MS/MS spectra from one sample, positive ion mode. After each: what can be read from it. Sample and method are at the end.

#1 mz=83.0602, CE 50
42.034 : 100 [C2H4N+ (C2H3N lost)] / 43.438 : 2 / 60.480 : 2 / 83.060 : 16 [C4H7N2+ (precursor)]
Assignment: The ion is C4H7N2+. A better scan would help confirm this. Confidence 0.98. RT 190 s.

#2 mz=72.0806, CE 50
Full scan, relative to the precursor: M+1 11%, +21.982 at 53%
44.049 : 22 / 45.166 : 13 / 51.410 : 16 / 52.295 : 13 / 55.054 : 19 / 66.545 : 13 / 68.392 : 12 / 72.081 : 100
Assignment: Likely formula C4H9N ([M+H]+, ion C4H10N+). RT 189 s.

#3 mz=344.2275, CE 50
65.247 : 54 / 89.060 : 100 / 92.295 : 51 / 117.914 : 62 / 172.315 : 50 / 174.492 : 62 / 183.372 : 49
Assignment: Tentative composition C14H34NO8+. A better scan would help confirm this. Much of the strong signal is not assigned to this ion. RT 189 s.

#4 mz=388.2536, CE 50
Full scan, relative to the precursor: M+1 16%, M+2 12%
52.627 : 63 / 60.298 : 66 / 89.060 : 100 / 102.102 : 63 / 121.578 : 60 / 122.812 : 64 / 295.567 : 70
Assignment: Tentative composition C16H38NO9+. A better scan would help confirm this. Much of the strong signal is not assigned to this ion. RT 189 s.

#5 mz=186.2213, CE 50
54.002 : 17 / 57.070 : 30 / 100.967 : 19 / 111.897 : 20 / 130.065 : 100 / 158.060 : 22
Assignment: Tentative composition C12H28N+. Much of the strong signal is not assigned to this ion. The spectrum may be mixed. RT 189 s.

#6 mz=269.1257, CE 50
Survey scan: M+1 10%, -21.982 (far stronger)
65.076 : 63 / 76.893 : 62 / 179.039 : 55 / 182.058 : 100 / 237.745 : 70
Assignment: The ion is C14H18N2NaO2+. A better scan would help confirm this. Much of the strong signal is not assigned to this ion. RT 188 s.

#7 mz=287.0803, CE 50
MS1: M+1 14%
81.070 : 24 [C6H9+] / 87.904 : 22 / 97.005 : 62 [CH6O3P+ (C8H15O3P lost)] / 99.081 : 29 [C6H11O+ (C3H10O5P2 lost)] / 111.021 : 32 [C2H8O3P+ (C7H13O3P lost)] / 177.067 : 100 [C7H14O3P+ (C2H7O3P lost)] / 180.081 : 91 / 209.232 : 23
Assignment: Tentative composition C9H21O6P2+. Confidence 0.70. RT 187 s.
Candidates for C9H20O6P2 [M+H]+, with the chance of each: CCC1(COP(C)(=O)OC)COP(C)(=O)OC1: 0.37; none of these: 0.63

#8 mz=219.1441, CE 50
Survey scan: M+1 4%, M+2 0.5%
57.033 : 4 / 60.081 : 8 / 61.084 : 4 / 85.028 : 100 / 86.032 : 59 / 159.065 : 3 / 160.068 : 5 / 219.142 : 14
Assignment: By mass alone: 60.081 C3H10N+. Formula: undetermined. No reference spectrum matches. RT 187 s.

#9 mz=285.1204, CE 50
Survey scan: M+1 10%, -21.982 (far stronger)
86.096 : 100 [C5H12N+ (C9H6NNaO3 lost)] / 96.271 : 19 / 100.149 : 20 / 183.611 : 21 / 198.052 : 54 [C10H9NNaO2+ (C4H9NO lost)] / 258.955 : 18
Assignment: The ion is C14H18N2NaO3+. Another ion of the same compound would help confirm this. Confidence 0.98. RT 188 s.

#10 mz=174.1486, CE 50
67.844 : 66 / 115.075 : 100 [C6H11O2+ (C3H9N lost)]
Assignment: The ion is C9H20NO2+. A better scan would help confirm this. Confidence 0.98. RT 188 s.

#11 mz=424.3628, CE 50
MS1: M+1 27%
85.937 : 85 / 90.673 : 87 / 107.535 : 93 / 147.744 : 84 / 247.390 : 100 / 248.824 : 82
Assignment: Tentative composition C22H50NO6+. A better scan would help confirm this. Much of the strong signal is not assigned to this ion. RT 189 s.

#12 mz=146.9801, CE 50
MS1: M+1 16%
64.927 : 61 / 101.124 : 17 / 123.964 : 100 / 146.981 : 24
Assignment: Likely inorganic or metal-containing ion. A better scan would help confirm this. Confidence 0.78. RT 188 s.

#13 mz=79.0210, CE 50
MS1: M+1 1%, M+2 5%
42.034 : 3 / 61.011 : 13 [C2H5S+ (H2O lost)] / 62.018 : 2 / 62.990 : 1 / 63.998 : 24 / 73.936 : 1 / 79.021 : 100 [C2H7OS+ (precursor)]
Assignment: Likely Dimethyl sulfoxide, C[S+](C)[O-] (C2H6OS, [M+H]+). Confidence 0.90. RT 190 s.
Candidates for C2H6OS [M+H]+, with the chance of each: Dimethyl sulfoxide, C[S+](C)[O-]: 0.90; none of these: 0.10

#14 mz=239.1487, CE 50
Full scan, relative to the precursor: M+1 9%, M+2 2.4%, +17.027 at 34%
65.197 : 12 / 66.251 : 11 / 81.293 : 11 / 89.060 : 100 [C4H9O2+ (C6H14O4 lost)] / 120.597 : 13 / 141.195 : 13 / 212.848 : 12
Assignment: Likely formula C10H22O6 ([M+H]+, ion C10H23O6+). A better scan would help confirm this. Confidence 0.76. RT 189 s.
Candidates for C10H22O6 [M+H]+, with the chance of each: pentaethylene glycol, OCCOCCOCCOCCOCCO: 0.41; none of these: 0.59

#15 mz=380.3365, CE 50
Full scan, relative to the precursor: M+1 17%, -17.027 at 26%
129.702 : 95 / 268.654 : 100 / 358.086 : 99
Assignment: Tentative composition C20H46NO5+. A better scan would help confirm this. Much of the strong signal is not assigned to this ion. RT 189 s.

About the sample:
Organism or sample type: Homo sapiens (uninfected)
Mass spectrometer: Thermo Orbitrap Exploris 240
Sample metadata: dose: 41 µM; time: 8 h; material: red blood cells; health: uninfected; chromatography: HILIC; Atlantis Premier BEH Z-HILIC (100 x 2.1mm, 1.7um)
Data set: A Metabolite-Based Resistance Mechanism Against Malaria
